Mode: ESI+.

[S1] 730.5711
mz[184.0733]=58, mz[265.2555]=9 [C18H33O+], mz[275.1423]=6, mz[292.1285]=6, mz[305.2901]=7, mz[307.3000]=6 [C21H39O+], mz[337.2703]=32, mz[339.2876]=100, mz[340.2924]=22, mz[341.2996]=7, mz[367.3217]=9 [C23H43O3+], mz[390.2809]=6, mz[392.2944]=24, mz[393.2917]=6, mz[421.2333]=12 [C20H38O7P+], mz[508.2917]=7, mz[587.5457]=15 [C39H71O3+], mz[588.5359]=11, mz[589.5541]=39, mz[590.5471]=8, mz[591.5339]=6, mz[591.5757]=10 [C39H75O3+]
Ion formula C41H81NO7P+; adduct and structure open. Class: Glycerophospholipids. Estimated probability 1.00. Eluted at 7.1 min.

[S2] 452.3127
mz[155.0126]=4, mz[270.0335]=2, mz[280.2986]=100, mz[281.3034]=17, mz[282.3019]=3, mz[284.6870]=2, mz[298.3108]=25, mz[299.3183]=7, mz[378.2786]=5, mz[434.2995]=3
Best ion formula, uncertain: C22H47NO6P+. This scan alone may not settle the call. Eluted at 7.1 min.

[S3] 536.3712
mz[86.0996]=15, mz[154.9739]=7 [C2H4O6P+], mz[155.0101]=6 [C3H8O5P+], mz[170.0021]=8 [C6H5NO3P+], mz[181.0839]=8, mz[184.0732]=100, mz[216.0075]=9, mz[233.2223]=6, mz[239.1623]=8, mz[242.1333]=5, mz[278.1604]=8, mz[279.1141]=5 [C15H20O3P+], mz[312.1767]=5, mz[339.2882]=6 [C21H39O3+], mz[342.2643]=7 [C19H36NO4+], mz[365.3071]=11 [C23H41O3+], mz[393.2273]=4, mz[420.8216]=5, mz[437.2494]=6
Tentatively the lipid LPC 19:1 (C27H54NO7P, [M+H]+). Estimated probability 0.51. Eluted at 7.1 min.

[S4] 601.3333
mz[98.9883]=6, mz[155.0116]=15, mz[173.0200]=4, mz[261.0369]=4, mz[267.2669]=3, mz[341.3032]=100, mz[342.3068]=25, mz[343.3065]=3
Best ion formula, uncertain: C27H54O12P+. This scan alone may not settle the call. Eluted at 7.1 min.

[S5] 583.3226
mz[95.0875]=4, mz[98.1090]=5, mz[98.9865]=21, mz[99.1015]=4, mz[109.0341]=6, mz[109.1065]=13, mz[155.0111]=100, mz[173.0218]=9 [C8H6NaO3+], mz[231.2120]=4, mz[237.1074]=5, mz[244.0277]=4, mz[267.2640]=13, mz[269.2972]=4, mz[275.1689]=5, mz[339.2252]=4, mz[341.3030]=43, mz[342.3084]=10, mz[365.1294]=4, mz[366.1443]=5, mz[380.2300]=6, mz[549.4467]=5, mz[581.4633]=5
Best ion formula, uncertain: C32H48NaO8+. This scan alone may not settle the call. Estimated probability 0.79. Eluted at 7.1 min.

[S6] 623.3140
mz[137.0583]=7 [C6H10NaO2+], mz[176.9964]=10, mz[185.0402]=8, mz[203.0539]=7 [C6H12NaO6+], mz[265.0087]=19, mz[283.0184]=55, mz[284.0202]=9, mz[329.9568]=5, mz[341.3015]=64, mz[341.3765]=6 [C23H49O+], mz[342.3099]=12, mz[352.2483]=5, mz[357.0573]=11, mz[381.2901]=11, mz[443.2514]=49, mz[445.2587]=8, mz[461.2577]=20, mz[462.2648]=8, mz[469.3134]=9, mz[539.9973]=8, mz[605.3119]=8 [C27H51NaO11P+ loss of H2O], mz[623.3152]=100 [C27H53NaO12P+ precursor]
Tentatively the lipid LPI 18:0 (C27H53O12P, [M+Na]+). Estimated probability 0.62. Eluted at 7.2 min.

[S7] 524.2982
mz[88.0433]=5, mz[91.0603]=7, mz[95.0859]=6 [C7H11+], mz[123.1230]=8, mz[125.0079]=15 [C2H5O6+], mz[125.1009]=6, mz[152.0865]=7, mz[155.0715]=6 [C8H11O3+], mz[184.0727]=100, mz[223.9673]=8, mz[233.1206]=6 [C14H17O3+], mz[233.9096]=6, mz[237.1451]=8, mz[259.1095]=6 [C12H20O4P+], mz[285.3018]=6, mz[339.2908]=32 [C21H39O3+], mz[340.2867]=13 [C20H38NO3+], mz[341.3031]=12, mz[342.2942]=6, mz[352.2826]=16, mz[354.3055]=11 [C21H40NO3+], mz[504.4485]=7
Tentatively the lipid LPS 18:1 (C24H46NO9P, [M+H]+). Estimated probability 0.58. Eluted at 7.2 min.

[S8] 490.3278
mz[95.0857]=5 [C7H11+], mz[98.9871]=5, mz[109.1037]=7, mz[121.1054]=3, mz[155.0137]=5, mz[177.1588]=6, mz[180.1749]=3, mz[182.1891]=5, mz[183.0054]=5 [C4H8O6P+], mz[197.0766]=3, mz[234.2256]=4, mz[235.2271]=4, mz[318.3142]=100 [C22H40N+], mz[318.3836]=4, mz[319.3157]=22, mz[320.3221]=5, mz[336.3258]=44 [C22H42NO+], mz[337.3322]=11, mz[353.3054]=26 [C22H41O3+], mz[416.2884]=9, mz[472.3148]=13, mz[490.3236]=9
Likely formula C25H48NO6P ([M+H]+, ion C25H49NO6P+). Class: Glycerophospholipids. Estimated probability 0.83. Eluted at 7.2 min.
Possible structures for C25H48NO6P [M+H]+ (probability): CCC=CCC=CCC=CCCCCCCCCCCNCCOP(=O)(O)OCC(O)CO (in silico) (0.06) | CCCCCCCCC=CCCCCCCCCC#COCC(O)COP(=O)(O)OCCN (0.04) | not listed (0.90)

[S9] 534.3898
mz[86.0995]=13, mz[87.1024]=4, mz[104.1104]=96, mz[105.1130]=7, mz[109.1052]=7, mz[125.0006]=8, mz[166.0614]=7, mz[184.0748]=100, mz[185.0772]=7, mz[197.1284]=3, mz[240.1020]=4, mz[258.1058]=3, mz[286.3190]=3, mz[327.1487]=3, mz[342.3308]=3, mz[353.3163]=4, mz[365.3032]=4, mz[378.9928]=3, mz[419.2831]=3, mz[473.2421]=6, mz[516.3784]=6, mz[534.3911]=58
Ion formula C28H57NO6P+; adduct and structure open. This scan alone may not settle the call. Eluted at 7.2 min.

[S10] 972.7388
mz[138.0554]=9 [C7H8NO2+], mz[165.1648]=9 [C12H21+], mz[201.1206]=9, mz[264.2685]=62 [C18H34N+], mz[265.2701]=14, mz[269.2394]=11, mz[282.2803]=9 [C18H36NO+], mz[296.1766]=7, mz[320.1254]=7, mz[433.2739]=9 [C29H37O3+], mz[468.3773]=10, mz[490.7179]=8, mz[524.3785]=9, mz[615.6205]=11, mz[630.6172]=100 [C42H80NO2+], mz[631.6259]=21, mz[632.6092]=9, mz[792.6608]=13, mz[819.3082]=8, mz[937.0276]=10, mz[954.7249]=26 [C54H100NO12+ loss of H2O], mz[956.7354]=8
Likely the lipid Hex2Cer 42:2;O2 (C54H101NO13, [M+H]+). Estimated probability 0.75. Eluted at 7.3 min.

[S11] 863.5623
mz[97.1027]=4 [C7H13+], mz[107.0842]=4, mz[125.0936]=4, mz[135.1263]=4, mz[146.9898]=5, mz[208.0031]=6, mz[265.2527]=8 [C18H33O+], mz[279.2256]=4, mz[337.2770]=8 [C21H37O3+], mz[339.3075]=7 [C25H39+], mz[341.3059]=5 [C21H41O3+], mz[467.2677]=5 [C25H39O8+], mz[512.3148]=6, mz[601.5156]=8, mz[603.3208]=5 [C26H52O13P+], mz[603.5333]=100, mz[604.5422]=28, mz[605.5466]=38, mz[606.5645]=10, mz[607.5509]=5, mz[769.5198]=5, mz[774.5532]=5
Likely the lipid PI 36:2 (C45H83O13P, [M+H]+). Estimated probability 0.75. Eluted at 7.3 min.

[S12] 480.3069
mz[93.0755]=8, mz[97.1120]=5, mz[98.9864]=7 [H4O4P+], mz[109.1214]=5, mz[116.9977]=6, mz[140.0702]=6 [C7H10NO2+], mz[149.1330]=5 [C11H17+], mz[168.0078]=7, mz[169.1604]=7 [C11H21O+], mz[172.9524]=5, mz[184.0757]=7, mz[216.0588]=5, mz[225.1662]=6 [C17H21+], mz[309.1267]=5, mz[310.3091]=8 [C20H40NO+], mz[311.3126]=14, mz[339.2844]=13, mz[341.3043]=100 [C21H41O3+], mz[342.3058]=11, mz[373.1570]=5, mz[379.1115]=6, mz[409.1911]=5
Best ion formula, uncertain: C23H47NO7P+. Class: Glycerophospholipids. Estimated probability 0.87. Eluted at 7.3 min.

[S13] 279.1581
mz[93.0347]=6 [C6H5O+], mz[109.0404]=7, mz[118.9381]=5, mz[121.0321]=18, mz[122.0335]=17, mz[136.9342]=21, mz[149.0237]=100 [C8H5O3+], mz[150.0264]=11, mz[151.0340]=7, mz[154.9535]=4, mz[167.0336]=12 [C8H7O4+], mz[174.9831]=6, mz[176.9883]=4, mz[190.9615]=10, mz[214.9380]=6, mz[231.0128]=7, mz[249.1542]=7, mz[252.1220]=5
Likely formula C16H22O4 ([M+H]+, ion C16H23O4+). Class: Benzene and substituted derivatives. Estimated probability 0.89. Eluted at 7.3 min.
Possible structures for C16H22O4 [M+H]+ (probability): Diisobutyl phthalate, CC(C)COC(=O)c1ccccc1C(=O)OCC(C)C (0.13) | Octyl hydrogen phthalate, CCCCCCCCOC(=O)c1ccccc1C(=O)O (0.05) | Dibutyl phthalate, CCCCOC(=O)c1ccccc1C(=O)OCCCC (0.05) | not listed (0.77)

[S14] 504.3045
mz[113.0625]=4, mz[120.9664]=18, mz[124.0200]=4, mz[145.9957]=5, mz[164.0070]=9, mz[176.9914]=6, mz[190.9639]=9, mz[195.0039]=24 [C3H9NaO6P+], mz[341.3026]=52, mz[342.3063]=17, mz[359.2393]=4, mz[363.2838]=5, mz[367.3229]=8 [C21H44NaO3+], mz[381.2948]=14, mz[383.2981]=4, mz[443.2532]=17 [C21H41NaO6P+ loss of C2H7NO], mz[459.2082]=7, mz[461.2621]=100 [C21H43NaO7P+ loss of C2H5N], mz[462.2635]=22, mz[477.2319]=10, mz[495.2443]=4, mz[504.3073]=13 [C23H48NNaO7P+ precursor]
Tentatively the lipid LPE 18:0 (C23H48NO7P, [M+Na]+). Estimated probability 0.61. Eluted at 7.3 min.

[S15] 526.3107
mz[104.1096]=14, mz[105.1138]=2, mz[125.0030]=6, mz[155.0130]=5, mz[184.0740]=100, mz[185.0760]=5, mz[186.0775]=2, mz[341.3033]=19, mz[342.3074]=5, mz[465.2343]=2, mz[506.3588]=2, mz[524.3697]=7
Likely the lipid LPS 18:0 (C24H48NO9P, [M+H]+). Estimated probability 0.78. Eluted at 7.4 min.

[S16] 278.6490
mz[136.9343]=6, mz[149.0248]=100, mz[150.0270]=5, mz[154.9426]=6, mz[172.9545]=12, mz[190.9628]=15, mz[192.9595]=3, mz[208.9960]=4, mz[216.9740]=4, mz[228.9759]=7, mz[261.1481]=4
Likely inorganic or metal-containing ion. This scan alone may not settle the call. Estimated probability 0.77. Eluted at 7.4 min.

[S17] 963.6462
mz[104.1061]=7 [C5H14NO+], mz[284.1612]=5 [C11H27NO5P+], mz[293.2030]=6, mz[313.1707]=6, mz[341.2997]=22, mz[342.3079]=7, mz[342.3332]=7, mz[343.3055]=6, mz[444.3655]=5, mz[464.3056]=11, mz[482.3199]=100, mz[482.3768]=9, mz[483.3253]=30, mz[495.3461]=19, mz[524.3727]=29, mz[525.3733]=5, mz[546.3540]=12, mz[562.3293]=5 [C24H54NO9P2+], mz[608.4277]=9, mz[617.3533]=6, mz[706.3527]=6, mz[741.4814]=6
Best ion formula, uncertain: C46H97N2O14P2+. This scan alone may not settle the call. Estimated probability 0.71. Eluted at 7.4 min.

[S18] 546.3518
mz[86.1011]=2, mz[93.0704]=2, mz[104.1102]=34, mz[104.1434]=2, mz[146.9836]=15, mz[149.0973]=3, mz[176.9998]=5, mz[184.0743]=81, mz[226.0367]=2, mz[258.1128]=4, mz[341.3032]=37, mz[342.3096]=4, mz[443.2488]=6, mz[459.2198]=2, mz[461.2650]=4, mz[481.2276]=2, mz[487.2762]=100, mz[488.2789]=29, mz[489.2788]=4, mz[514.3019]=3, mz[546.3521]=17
Tentatively the lipid LPC 18:0 (C26H54NO7P, [M+Na]+). Eluted at 7.4 min.

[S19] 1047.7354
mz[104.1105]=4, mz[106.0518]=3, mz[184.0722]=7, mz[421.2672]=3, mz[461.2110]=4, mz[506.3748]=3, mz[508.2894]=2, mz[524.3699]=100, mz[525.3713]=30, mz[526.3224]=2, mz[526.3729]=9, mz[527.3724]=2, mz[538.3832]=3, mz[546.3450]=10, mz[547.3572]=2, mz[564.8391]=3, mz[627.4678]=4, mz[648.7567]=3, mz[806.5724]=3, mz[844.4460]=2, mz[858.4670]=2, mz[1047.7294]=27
Ion formula C52H109N2O14P2+; adduct and structure open. Some main peaks are unassigned, so the spectrum may be mixed. Eluted at 7.4 min.

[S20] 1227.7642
mz[96.0488]=4, mz[168.0613]=3, mz[184.0729]=4, mz[204.0878]=6 [C8H14NO5+], mz[341.3087]=4 [C21H41O3+], mz[366.1385]=100, mz[367.1420]=15, mz[368.1495]=9, mz[403.1342]=4, mz[520.5159]=10, mz[521.5279]=4, mz[524.3635]=10, mz[526.3750]=5, mz[528.2054]=6, mz[606.5497]=3, mz[682.5544]=4, mz[690.2286]=6, mz[702.5439]=5, mz[703.5792]=4, mz[844.8456]=4, mz[943.5291]=3, mz[1209.7303]=6
Best ion formula, uncertain: C60H111N2O23+. This scan alone may not settle the call. Estimated probability 0.72. Eluted at 7.4 min.
Possible structures for C60H110N2O23 [M+H]+ (probability): Gb4Cer d18:1/16:0, CCCCCCCCCCCCCC=CC(O)C(COC1OC(CO)C(OC2OC(CO)C(OC3OC(CO)C(O)C(OC4OC(CO)C(O)C(O)C4NC(C)=O)C3O)C(O)C2O)C(O)C1O)NC(=O)CCCCCCCCCCCCCCC (0.09) | GA1 d18:0/32:6, CCCCCCCCCC=CCCCCC(=O)NC(COC1OC(CO)C(OC2OC(CO)C(OC3OC(CO)C(O)C(OC4OC(CO)C(O)C(O)C4O)C3NC(C)=O)C(O)C2O)C(O)C1O)C(O)CCCCCCCCCCCCCCC (0.06) | GA1 d18:1/16:0, CCCCCCCCCCCCCC=CC(O)C(COC1OC(CO)C(OC2OC(CO)C(OC3OC(CO)C(O)C(OC4OC(CO)C(O)C(O)C4O)C3NC(C)=O)C(O)C2O)C(O)C1O)NC(=O)CCCCCCCCCCCCCCC (0.06) | GA1 d18:0/28:5, CCCCCCC=CCCCCCCCC(=O)NC(COC1OC(CO)C(OC2OC(CO)C(OC3OC(CO)C(O)C(OC4OC(CO)C(O)C(O)C4O)C3NC(C)=O)C(O)C2O)C(O)C1O)C(O)CCCCCCCCCCCCCCC (0.05) | GA1 d20:0/14:1, CCCCC=CCCCCCCCC(=O)NC(COC1OC(CO)C(OC2OC(CO)C(OC3OC(CO)C(O)C(OC4OC(CO)C(O)C(O)C4O)C3NC(C)=O)C(O)C2O)C(O)C1O)C(O)CCCCCCCCCCCCCCCCC (0.04) | not listed (0.70)

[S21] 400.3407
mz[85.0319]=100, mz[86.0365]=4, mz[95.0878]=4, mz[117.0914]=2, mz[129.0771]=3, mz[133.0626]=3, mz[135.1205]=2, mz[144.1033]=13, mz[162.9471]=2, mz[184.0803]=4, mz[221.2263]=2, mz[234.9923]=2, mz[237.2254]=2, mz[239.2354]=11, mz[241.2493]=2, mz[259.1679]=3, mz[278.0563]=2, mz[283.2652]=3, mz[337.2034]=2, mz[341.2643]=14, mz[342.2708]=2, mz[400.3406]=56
Ion formula C23H46NO4+; adduct and structure open. This scan alone may not settle the call. Some main peaks are unassigned, so the spectrum may be mixed. Eluted at 7.5 min.

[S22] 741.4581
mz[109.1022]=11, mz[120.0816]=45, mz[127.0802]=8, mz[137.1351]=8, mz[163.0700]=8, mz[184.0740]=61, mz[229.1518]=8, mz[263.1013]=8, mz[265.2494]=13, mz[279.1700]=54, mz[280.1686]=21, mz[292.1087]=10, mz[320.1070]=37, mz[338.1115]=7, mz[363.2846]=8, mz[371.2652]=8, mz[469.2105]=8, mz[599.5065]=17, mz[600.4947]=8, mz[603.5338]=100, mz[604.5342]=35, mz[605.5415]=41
Small ions: 109.1022 C8H13+. Eluted at 7.5 min.

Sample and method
Sample origin: Homo sapiens
Instrument: maXis
Run details: clinical group: cystic fibrosis; extract: ethyl acetate and methanol; material: sputum; method: Bruker maXis Impact II, C18 reversed-phase LC-MS/MS
Study: Longitudinal CF Sputum Samples
